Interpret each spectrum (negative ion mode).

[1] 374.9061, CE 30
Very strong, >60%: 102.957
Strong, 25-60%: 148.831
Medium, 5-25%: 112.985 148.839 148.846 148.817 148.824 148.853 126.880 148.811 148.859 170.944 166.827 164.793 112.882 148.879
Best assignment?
Reads as inorganic or metal-containing ion. Confidence 0.80. RT 0.3 min.

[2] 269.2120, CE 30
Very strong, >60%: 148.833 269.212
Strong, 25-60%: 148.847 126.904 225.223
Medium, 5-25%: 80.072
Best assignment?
Reads as inorganic or metal-containing ion. Confidence 0.80. RT 0.4 min.

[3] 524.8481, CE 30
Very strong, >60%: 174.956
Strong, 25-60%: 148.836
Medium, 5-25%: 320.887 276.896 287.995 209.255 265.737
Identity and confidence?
Reads as inorganic or metal-containing ion. Confidence 0.80. RT 0.1 min.

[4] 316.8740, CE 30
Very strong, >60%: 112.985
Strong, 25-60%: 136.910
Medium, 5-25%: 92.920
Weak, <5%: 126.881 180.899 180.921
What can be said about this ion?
Reads as inorganic or metal-containing ion. Confidence 0.80. The spectrum may be mixed. RT 0.2 min.

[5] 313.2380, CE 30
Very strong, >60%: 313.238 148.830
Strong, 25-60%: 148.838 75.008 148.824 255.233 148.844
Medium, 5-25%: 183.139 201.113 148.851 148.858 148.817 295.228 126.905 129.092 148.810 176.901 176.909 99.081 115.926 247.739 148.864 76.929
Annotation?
Ion formula C18H33O4-; adduct and structure open. Some main peaks are unassigned, so the spectrum may be mixed. RT 0.2 min.

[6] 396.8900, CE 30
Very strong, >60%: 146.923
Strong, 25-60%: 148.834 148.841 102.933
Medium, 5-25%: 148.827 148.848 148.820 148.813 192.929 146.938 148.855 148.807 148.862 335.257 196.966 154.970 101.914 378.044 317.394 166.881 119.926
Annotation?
Reads as inorganic or metal-containing ion. Confidence 0.80. RT 0.2 min.

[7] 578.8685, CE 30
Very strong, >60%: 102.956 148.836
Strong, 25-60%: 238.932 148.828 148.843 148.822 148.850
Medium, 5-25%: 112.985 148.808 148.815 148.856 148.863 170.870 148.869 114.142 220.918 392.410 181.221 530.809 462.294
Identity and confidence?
Reads as inorganic or metal-containing ion. Confidence 0.80. RT 0.3 min.

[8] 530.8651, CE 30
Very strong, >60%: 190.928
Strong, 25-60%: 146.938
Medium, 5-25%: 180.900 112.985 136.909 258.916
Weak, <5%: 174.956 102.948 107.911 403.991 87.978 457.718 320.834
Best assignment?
Reads as inorganic or metal-containing ion. Confidence 0.80. RT 0.1 min.

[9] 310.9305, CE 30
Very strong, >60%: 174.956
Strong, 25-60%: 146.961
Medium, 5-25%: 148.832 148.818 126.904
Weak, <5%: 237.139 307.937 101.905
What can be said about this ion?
Reads as inorganic or metal-containing ion. A better scan would help confirm this. Confidence 0.78. The spectrum may be mixed. RT 0.4 min.

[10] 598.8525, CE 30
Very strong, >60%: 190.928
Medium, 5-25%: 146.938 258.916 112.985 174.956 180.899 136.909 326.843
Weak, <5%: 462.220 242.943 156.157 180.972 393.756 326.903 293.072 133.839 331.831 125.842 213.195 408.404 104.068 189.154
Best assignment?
Reads as inorganic or metal-containing ion. Confidence 0.80. RT 0.2 min.

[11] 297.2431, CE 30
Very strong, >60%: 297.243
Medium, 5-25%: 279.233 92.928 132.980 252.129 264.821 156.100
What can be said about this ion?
Ion formula C18H33O3-; adduct and structure open. RT 0.4 min.

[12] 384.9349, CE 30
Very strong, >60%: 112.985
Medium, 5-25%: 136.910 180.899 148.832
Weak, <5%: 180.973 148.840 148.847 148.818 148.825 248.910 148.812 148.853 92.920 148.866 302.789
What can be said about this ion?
Reads as inorganic or metal-containing ion. Confidence 0.80. RT 0.4 min.

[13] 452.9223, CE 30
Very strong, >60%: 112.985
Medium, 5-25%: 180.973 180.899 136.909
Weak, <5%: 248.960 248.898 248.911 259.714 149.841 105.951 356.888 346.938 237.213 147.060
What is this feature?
Reads as inorganic or metal-containing ion. Confidence 0.80. RT 0.4 min.

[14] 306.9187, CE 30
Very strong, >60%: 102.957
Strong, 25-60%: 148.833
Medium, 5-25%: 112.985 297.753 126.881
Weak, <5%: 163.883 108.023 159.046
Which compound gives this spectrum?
Reads as inorganic or metal-containing ion. Confidence 0.80. RT 0.3 min.

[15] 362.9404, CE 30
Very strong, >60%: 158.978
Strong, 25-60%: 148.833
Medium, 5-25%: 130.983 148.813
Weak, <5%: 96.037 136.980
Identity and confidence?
Reads as inorganic or metal-containing ion. Confidence 0.80. RT 0.4 min.

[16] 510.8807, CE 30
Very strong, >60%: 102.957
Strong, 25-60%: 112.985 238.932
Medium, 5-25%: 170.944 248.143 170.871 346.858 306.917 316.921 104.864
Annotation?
Reads as inorganic or metal-containing ion. Confidence 0.80. RT 0.4 min.

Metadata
Species: Helicoverpa armigera
Mass spectrometer: Thermo Fusion Tribrid Orbitrap
Method: negative mode
Time: early response (0.5-6 h)
Material: whole larvae
Medium: artificial diet
Treatment: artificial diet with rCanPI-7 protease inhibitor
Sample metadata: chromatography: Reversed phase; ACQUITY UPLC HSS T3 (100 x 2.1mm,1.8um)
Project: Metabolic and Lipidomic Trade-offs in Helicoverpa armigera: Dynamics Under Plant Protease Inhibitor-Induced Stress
